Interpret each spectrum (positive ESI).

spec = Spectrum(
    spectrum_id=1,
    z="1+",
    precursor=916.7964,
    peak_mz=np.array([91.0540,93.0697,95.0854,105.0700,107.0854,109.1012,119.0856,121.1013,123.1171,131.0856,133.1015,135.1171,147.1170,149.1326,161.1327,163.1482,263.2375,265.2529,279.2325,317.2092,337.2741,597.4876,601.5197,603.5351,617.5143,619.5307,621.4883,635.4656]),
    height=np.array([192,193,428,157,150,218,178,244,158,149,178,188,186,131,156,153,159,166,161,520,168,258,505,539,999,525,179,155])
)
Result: Ion formula probably C57H106NO7+. Observed at 1547 s.

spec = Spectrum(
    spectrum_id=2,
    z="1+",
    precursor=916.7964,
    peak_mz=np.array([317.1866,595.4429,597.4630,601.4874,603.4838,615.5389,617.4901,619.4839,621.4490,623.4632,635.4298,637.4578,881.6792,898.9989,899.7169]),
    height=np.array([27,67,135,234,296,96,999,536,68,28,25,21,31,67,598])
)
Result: Ion formula C57H106NO7+; adduct and structure open. A better scan would help confirm this. Some main peaks are unassigned, so the spectrum may be mixed. Observed at 1548 s.

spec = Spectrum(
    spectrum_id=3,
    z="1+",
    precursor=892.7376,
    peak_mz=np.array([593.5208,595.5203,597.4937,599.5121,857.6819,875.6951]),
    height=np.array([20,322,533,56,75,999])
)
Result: Ion formula probably C57H98NO6+. A better scan would help confirm this. Observed at 1550 s.

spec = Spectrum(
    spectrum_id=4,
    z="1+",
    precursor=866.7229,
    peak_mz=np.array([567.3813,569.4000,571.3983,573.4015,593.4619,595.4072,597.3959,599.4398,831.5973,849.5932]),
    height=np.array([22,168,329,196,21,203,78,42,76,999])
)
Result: Ion formula probably C55H96NO6+. Some main peaks are unassigned, so the spectrum may be mixed. Observed at 1552 s.

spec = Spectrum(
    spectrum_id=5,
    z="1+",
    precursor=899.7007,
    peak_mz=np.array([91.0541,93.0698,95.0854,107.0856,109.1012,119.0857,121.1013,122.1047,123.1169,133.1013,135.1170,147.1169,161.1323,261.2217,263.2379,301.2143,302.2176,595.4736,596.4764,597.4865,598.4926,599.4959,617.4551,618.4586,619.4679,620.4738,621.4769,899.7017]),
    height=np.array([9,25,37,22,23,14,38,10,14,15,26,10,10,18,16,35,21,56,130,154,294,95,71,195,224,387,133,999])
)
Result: Fragments with one fitting formula: 135.1170 C10H15+, 121.1013 C9H13+, 109.1012 C8H13+, 95.0854 C7H11+, 93.0698 C7H9+. Observed at 1555 s.

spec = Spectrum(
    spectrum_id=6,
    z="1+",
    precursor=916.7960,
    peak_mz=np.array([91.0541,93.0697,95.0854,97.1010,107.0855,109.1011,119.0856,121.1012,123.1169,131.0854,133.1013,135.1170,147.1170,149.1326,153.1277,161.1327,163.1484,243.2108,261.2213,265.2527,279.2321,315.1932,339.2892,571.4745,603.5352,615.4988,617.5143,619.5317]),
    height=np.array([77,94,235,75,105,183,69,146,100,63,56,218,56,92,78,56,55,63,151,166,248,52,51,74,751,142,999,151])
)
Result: Ion formula probably C57H106NO7+. Observed at 1557 s.

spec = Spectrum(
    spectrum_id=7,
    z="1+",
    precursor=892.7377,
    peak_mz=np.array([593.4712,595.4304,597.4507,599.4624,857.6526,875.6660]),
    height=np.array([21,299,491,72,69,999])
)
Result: Ion formula probably C57H98NO6+. Some main peaks are unassigned, so the spectrum may be mixed. Observed at 1560 s.

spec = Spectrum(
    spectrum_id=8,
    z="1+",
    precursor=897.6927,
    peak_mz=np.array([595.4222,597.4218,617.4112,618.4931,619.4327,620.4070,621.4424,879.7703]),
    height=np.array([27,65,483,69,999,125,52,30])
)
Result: Likely formula C57H94O6 ([M+Na]+, ion C57H94NaO6+). Class: Glycerolipids. A better scan would help confirm this. Observed at 1561 s.

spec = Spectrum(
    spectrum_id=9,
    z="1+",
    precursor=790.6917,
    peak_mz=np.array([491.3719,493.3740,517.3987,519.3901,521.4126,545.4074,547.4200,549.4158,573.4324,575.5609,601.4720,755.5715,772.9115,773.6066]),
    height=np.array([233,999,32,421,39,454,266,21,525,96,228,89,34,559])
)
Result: Ion formula probably C49H92NO6+. Observed at 1562 s.

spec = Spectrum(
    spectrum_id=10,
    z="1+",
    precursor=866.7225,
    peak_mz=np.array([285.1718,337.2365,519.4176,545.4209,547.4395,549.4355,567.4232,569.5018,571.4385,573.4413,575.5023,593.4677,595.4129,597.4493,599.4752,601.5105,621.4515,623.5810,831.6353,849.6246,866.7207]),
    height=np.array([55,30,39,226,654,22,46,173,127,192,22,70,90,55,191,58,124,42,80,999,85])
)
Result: Ion formula probably C55H96NO6+. Observed at 1565 s.

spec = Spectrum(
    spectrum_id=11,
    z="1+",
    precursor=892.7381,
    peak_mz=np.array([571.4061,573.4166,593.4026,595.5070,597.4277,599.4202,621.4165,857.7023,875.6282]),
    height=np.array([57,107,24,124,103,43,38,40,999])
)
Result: Ion formula C57H98NO6+; adduct and structure open. A better scan would help confirm this. Some main peaks are unassigned, so the spectrum may be mixed. Observed at 1570 s.

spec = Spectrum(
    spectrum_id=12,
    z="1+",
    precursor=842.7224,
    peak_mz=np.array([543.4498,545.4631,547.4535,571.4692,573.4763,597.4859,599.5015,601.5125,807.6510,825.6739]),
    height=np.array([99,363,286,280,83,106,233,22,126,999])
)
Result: Ion formula probably C53H96NO6+. Some main peaks are unassigned, so the spectrum may be mixed. Observed at 1570 s.

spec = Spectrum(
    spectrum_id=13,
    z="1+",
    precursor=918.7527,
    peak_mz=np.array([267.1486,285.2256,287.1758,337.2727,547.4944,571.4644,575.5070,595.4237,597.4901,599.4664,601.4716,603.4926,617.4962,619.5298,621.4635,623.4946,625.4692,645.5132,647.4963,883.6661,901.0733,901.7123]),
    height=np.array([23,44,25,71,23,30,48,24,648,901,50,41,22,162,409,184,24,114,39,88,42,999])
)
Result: Ion formula C59H100NO6+; adduct and structure open. Class: Glycerolipids. Observed at 1571 s.

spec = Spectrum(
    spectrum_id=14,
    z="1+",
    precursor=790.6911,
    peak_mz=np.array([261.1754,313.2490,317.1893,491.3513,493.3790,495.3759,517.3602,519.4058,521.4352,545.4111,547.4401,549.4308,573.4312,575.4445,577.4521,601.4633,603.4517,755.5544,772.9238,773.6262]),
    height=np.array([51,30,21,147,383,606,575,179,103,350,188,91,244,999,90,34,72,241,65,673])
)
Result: Ion formula probably C49H92NO6+. Some main peaks are unassigned, so the spectrum may be mixed. Observed at 1572 s.

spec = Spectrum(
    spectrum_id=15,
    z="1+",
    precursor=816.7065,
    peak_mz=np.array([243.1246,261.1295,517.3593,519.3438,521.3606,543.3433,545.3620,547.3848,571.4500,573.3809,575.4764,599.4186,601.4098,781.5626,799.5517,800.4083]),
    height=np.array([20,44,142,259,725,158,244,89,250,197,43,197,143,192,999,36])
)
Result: Ion formula probably C51H94NO6+. Some main peaks are unassigned, so the spectrum may be mixed. Observed at 1574 s.

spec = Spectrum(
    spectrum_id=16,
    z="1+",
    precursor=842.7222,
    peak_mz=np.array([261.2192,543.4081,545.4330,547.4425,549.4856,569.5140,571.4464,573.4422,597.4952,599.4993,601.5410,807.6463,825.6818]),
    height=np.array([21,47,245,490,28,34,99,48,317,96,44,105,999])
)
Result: Ion formula probably C53H96NO6+. Observed at 1579 s.

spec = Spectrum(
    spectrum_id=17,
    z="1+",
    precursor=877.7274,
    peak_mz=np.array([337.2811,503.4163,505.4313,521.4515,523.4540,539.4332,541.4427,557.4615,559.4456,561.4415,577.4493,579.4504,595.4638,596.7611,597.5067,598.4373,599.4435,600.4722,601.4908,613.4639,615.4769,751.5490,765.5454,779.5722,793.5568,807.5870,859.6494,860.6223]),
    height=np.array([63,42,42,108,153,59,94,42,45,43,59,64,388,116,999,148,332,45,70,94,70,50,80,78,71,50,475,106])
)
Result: Ion formula probably C57H97O6+. Observed at 1582 s.

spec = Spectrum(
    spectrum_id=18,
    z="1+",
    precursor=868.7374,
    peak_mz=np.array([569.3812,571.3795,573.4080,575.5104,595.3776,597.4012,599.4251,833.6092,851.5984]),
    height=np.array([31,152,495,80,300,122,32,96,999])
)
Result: Ion formula probably C55H98NO6+. Some main peaks are unassigned, so the spectrum may be mixed. Observed at 1583 s.

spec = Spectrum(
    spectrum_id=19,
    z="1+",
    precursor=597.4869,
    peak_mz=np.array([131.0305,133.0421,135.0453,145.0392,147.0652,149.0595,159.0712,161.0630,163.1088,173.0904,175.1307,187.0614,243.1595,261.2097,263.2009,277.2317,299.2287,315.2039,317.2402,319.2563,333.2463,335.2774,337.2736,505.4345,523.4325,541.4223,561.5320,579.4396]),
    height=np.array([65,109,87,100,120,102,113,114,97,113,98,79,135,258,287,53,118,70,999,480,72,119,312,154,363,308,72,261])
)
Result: Ion formula probably C39H65O4+. Some main peaks are unassigned, so the spectrum may be mixed. Observed at 1584 s.

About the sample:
Organism: Homo sapiens
MS platform: LTQ Velos ETD
Method: LC-MS/MS lipidomics positive mode
Material: blood plasma
Clinical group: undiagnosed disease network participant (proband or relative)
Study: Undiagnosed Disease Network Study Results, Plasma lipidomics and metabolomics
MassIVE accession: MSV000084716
